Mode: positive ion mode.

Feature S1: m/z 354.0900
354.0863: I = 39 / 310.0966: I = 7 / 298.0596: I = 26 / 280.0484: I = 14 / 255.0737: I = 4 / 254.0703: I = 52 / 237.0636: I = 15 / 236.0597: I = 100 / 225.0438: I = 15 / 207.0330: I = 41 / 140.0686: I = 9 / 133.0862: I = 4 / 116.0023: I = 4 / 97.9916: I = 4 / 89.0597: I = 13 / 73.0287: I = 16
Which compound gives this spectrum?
Small ions: 89.0597 C4H9O2+, 73.0287 C3H5O2+. No formula scored well. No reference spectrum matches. Elutes at 1.3 min.

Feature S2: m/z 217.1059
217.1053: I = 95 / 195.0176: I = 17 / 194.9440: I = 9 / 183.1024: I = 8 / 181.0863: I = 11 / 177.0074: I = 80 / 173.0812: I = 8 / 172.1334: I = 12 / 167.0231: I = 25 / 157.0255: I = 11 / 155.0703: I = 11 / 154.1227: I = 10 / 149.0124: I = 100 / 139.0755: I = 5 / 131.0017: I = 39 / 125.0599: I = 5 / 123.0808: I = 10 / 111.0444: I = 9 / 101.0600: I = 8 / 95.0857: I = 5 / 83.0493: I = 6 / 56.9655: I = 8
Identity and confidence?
Small ions: 125.0599 C7H9O2+, 123.0808 C8H11O+, 111.0444 C6H7O2+, 101.0600 C5H9O2+. No formula scored well. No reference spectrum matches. Elutes at 1.3 min.

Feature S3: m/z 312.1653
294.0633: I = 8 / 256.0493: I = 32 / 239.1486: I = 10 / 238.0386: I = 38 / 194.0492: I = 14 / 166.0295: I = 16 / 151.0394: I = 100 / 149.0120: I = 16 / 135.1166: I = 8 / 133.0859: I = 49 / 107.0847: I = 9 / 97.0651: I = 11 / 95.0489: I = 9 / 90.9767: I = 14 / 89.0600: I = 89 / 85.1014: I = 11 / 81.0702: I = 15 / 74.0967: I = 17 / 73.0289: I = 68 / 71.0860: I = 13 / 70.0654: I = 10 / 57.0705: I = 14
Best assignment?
Tentative composition C12H26NO8+. This spectrum alone may not be enough to confirm it. Elutes at 1.3 min.
Peaks: 57.0705 C4H9+; 71.0860 C5H11+; 73.0289 C3H5O2+; 81.0702 C6H9+; 85.1014 C6H13+; 89.0600 C4H9O2+; 95.0489 C6H7O+; 97.0651 C6H9O+; 107.0847 C8H11+; 133.0859 C6H13O3+; 135.1166 C10H15+; 151.0394 C8H7O3+; 239.1486 C10H23O6+ loss of C2H3NO2

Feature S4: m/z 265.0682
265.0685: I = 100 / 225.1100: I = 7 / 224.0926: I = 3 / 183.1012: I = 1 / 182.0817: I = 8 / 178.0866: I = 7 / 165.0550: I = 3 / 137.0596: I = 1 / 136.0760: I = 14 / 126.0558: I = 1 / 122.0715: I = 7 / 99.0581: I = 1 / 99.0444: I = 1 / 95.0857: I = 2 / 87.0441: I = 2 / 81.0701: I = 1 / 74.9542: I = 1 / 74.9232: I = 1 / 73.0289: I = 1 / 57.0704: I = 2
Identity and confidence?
Tentative composition C11H14NaO6+. This scan alone may not settle the call. Elutes at 1.3 min.

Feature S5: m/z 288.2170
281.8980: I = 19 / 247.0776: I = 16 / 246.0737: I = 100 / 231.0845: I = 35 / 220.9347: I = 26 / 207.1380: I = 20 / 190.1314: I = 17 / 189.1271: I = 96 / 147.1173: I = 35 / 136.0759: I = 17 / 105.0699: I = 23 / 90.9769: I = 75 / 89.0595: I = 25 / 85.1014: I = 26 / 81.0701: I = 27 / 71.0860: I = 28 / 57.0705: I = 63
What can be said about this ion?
Tentative composition C15H30NO4+. This scan alone may not settle the call. Elutes at 1.3 min.
Peaks: 57.0705 C4H9+; 71.0860 C5H11+; 81.0701 C6H9+; 85.1014 C6H13+; 105.0699 C8H9+; 136.0759 C8H10NO+; 147.1173 C11H15+; 189.1271 C13H17O+ loss of C2H13NO3; 207.1380 C13H19O2+ loss of C2H11NO2

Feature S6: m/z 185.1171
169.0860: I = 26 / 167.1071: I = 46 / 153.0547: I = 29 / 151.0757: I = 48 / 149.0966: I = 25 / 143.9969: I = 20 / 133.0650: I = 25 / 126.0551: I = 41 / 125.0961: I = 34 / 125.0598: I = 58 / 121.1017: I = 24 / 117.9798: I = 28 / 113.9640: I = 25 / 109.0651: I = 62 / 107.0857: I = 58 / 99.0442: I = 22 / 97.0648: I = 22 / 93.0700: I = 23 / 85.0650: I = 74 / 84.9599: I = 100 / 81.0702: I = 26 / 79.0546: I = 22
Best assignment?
Likely formula C10H16O3 ([M+H]+, ion C10H17O3+). Elutes at 1.3 min.
Peaks: 79.0546 C6H7+; 81.0702 C6H9+; 85.0650 C5H9O+; 93.0700 C7H9+ loss of C3H8O3; 97.0648 C6H9O+ loss of C4H8O2; 99.0442 C5H7O2+ loss of C5H10O; 107.0857 C8H11+ loss of C2H6O3; 109.0651 C7H9O+ loss of C3H8O2; 121.1017 C9H13+ loss of CH2O2 + H2O; 125.0598 C7H9O2+ loss of C3H8O; 125.0961 C8H13O+ loss of C2H4O2; 133.0650 C9H9O+ loss of CH8O2; 149.0966 C10H13O+ loss of 2 H2O; 151.0757 C9H11O2+ loss of CH6O; 167.1071 C10H15O2+ loss of H2O; 169.0860 C9H13O3+ loss of CH4

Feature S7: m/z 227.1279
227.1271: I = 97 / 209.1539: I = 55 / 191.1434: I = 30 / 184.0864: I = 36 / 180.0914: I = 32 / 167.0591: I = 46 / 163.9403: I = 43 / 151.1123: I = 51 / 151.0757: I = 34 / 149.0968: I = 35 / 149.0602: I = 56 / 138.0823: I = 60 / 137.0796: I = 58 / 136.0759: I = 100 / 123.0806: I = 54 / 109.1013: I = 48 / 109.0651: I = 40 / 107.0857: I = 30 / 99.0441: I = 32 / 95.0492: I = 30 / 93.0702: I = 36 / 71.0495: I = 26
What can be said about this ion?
Likely formula C12H18O4 ([M+H]+, ion C12H19O4+). This scan alone may not settle the call. Elutes at 1.3 min.
Peaks: 71.0495 C4H7O+; 93.0702 C7H9+; 95.0492 C6H7O+; 99.0441 C5H7O2+; 107.0857 C8H11+; 109.0651 C7H9O+; 109.1013 C8H13+; 123.0806 C8H11O+; 149.0602 C9H9O2+ loss of C3H10O2; 149.0968 C10H13O+ loss of C2H6O3; 151.0757 C9H11O2+ loss of C3H8O2; 151.1123 C10H15O+ loss of C2H4O3; 227.1271 C12H19O4+ precursor

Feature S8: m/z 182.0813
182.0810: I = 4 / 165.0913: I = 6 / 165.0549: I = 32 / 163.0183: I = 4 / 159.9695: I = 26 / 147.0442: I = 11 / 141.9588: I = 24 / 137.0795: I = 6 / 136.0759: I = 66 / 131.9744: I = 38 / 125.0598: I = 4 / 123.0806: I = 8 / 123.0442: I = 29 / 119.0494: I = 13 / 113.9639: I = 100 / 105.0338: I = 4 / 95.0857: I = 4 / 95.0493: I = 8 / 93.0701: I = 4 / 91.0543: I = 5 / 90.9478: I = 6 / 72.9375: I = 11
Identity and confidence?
Ion formula C9H12NO3+; adduct and structure open. Much of the strong signal is not assigned to this ion. Elutes at 1.3 min.

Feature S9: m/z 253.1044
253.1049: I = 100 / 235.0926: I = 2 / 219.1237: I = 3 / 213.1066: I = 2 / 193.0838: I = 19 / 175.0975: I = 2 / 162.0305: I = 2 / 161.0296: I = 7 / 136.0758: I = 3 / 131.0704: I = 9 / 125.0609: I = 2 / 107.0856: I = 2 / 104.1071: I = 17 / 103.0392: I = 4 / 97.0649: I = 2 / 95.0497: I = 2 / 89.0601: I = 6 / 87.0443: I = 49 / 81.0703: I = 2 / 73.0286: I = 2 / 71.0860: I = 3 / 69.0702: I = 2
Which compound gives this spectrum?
Tentative composition C11H18NaO5+. Elutes at 1.3 min.
Peaks: 71.0860 C5H11+; 73.0286 C3H5O2+; 81.0703 C6H9+; 87.0443 C4H7O2+; 89.0601 C4H9O2+; 95.0497 C6H7O+; 97.0649 C6H9O+; 103.0392 C4H7O3+; 107.0856 C8H11+; 131.0704 C6H11O3+; 193.0838 C9H14NaO3+ loss of C2H4O2; 253.1049 C11H18NaO5+ precursor

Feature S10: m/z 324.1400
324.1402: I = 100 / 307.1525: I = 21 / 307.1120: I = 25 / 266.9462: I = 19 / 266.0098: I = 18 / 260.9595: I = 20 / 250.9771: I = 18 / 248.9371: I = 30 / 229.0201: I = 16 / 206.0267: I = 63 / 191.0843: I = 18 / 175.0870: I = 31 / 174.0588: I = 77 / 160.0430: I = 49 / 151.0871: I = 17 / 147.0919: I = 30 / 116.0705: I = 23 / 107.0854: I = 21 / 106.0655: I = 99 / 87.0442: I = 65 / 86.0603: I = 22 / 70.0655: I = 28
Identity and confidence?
Small ions: 151.0871 C8H11N2O+, 116.0705 C5H10NO2+, 107.0854 C8H11+, 106.0655 C7H8N+, 87.0442 C4H7O2+, 86.0603 C4H8NO+, 70.0655 C4H8N+. No formula scored well. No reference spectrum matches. Elutes at 1.3 min.

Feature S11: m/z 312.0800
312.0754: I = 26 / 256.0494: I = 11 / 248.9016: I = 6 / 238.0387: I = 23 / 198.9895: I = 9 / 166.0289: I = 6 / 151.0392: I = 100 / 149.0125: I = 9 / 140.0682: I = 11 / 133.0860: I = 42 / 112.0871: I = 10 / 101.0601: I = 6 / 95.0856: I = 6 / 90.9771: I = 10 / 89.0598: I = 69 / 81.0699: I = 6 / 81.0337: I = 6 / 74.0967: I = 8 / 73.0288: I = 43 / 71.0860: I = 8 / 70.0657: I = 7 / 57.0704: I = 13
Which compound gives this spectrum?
Small ions: 101.0601 C5H9O2+, 95.0856 C7H11+, 89.0598 C4H9O2+, 81.0699 C6H9+, 81.0337 C5H5O+, 74.0967 C4H12N+, 73.0288 C3H5O2+, 71.0860 C5H11+, 70.0657 C4H8N+, 57.0704 C4H9+. Ranked ion formulas (unconfirmed): C10H15N3NaO7+ 0.13. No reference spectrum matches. Elutes at 1.3 min.

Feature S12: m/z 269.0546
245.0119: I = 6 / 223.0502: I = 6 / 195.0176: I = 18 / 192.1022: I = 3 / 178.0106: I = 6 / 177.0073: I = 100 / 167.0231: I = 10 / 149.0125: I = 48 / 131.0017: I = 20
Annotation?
Reads as metal adduct ion. Elutes at 1.3 min.

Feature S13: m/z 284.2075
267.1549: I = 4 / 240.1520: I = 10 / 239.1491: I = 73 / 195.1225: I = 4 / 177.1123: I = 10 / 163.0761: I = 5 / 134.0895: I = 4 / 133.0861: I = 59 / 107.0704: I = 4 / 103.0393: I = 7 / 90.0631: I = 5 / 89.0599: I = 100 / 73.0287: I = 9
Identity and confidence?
Tentatively 3,6,9,12,15-Pentaoxaheptadecan-1-ol, CCOCCOCCOCCOCCOCCO (C12H26O6, [M+NH4]+). Class: Organooxygen compounds. Elutes at 1.4 min.
Peaks: 73.0287 C3H5O2+; 89.0599 C4H9O2+; 103.0393 C4H7O3+; 107.0704 C4H11O3+; 133.0861 C6H13O3+; 195.1225 C8H19O5+ loss of C4H11NO; 239.1491 C10H23O6+ loss of C2H7N
Chance of each structure for C12H26O6 [M+NH4]+: 0.54 3,6,9,12,15-Pentaoxaheptadecan-1-ol, CCOCCOCCOCCOCCOCCO; 0.46 not listed

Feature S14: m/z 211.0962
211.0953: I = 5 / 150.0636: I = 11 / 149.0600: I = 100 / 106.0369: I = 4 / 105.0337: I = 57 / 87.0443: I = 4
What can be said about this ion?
[M+H]+ of C11H14O4; a weak lead is 2-(2-Hydroxyethoxy)ethyl benzoate, O=C(OCCOCCO)c1ccccc1 or something close to it. Class: Benzene and substituted derivatives. Elutes at 1.4 min.
Peaks: 105.0337 C7H5O+; 149.0600 C9H9O2+ loss of C2H6O2; 211.0953 C11H15O4+ precursor
Chance of each structure for C11H14O4 [M+H]+: 0.44 2-(2-Hydroxyethoxy)ethyl benzoate, O=C(OCCOCCO)c1ccccc1; 0.56 not listed

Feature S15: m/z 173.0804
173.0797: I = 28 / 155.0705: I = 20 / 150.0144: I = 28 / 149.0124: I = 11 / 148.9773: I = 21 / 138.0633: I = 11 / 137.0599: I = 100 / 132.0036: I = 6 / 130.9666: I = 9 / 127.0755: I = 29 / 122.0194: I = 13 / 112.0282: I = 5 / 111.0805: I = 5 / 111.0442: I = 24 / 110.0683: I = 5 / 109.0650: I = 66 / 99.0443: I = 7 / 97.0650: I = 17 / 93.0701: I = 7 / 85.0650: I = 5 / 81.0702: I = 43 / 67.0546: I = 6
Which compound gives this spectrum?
Likely formula C8H12O4 ([M+H]+, ion C8H13O4+). Elutes at 1.4 min.
Peaks: 67.0546 C5H7+; 81.0702 C6H9+ loss of C2H4O4; 85.0650 C5H9O+ loss of C3H4O3; 93.0701 C7H9+ loss of CH4O4; 97.0650 C6H9O+ loss of C2H4O3; 99.0443 C5H7O2+ loss of C3H6O2; 109.0650 C7H9O+ loss of CH2O2 + H2O; 111.0442 C6H7O2+ loss of C2H6O2; 111.0805 C7H11O+ loss of CH2O3; 127.0755 C7H11O2+ loss of CH2O2; 137.0599 C8H9O2+ loss of 2 H2O; 155.0705 C8H11O3+ loss of H2O; 173.0797 C8H13O4+ precursor

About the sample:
Species: Homo sapiens
Mass spectrometer: Q Exactive
Method: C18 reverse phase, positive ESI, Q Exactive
Material: feces
Extract: ethanol-water (9:1)
Time: day 4
MassIVE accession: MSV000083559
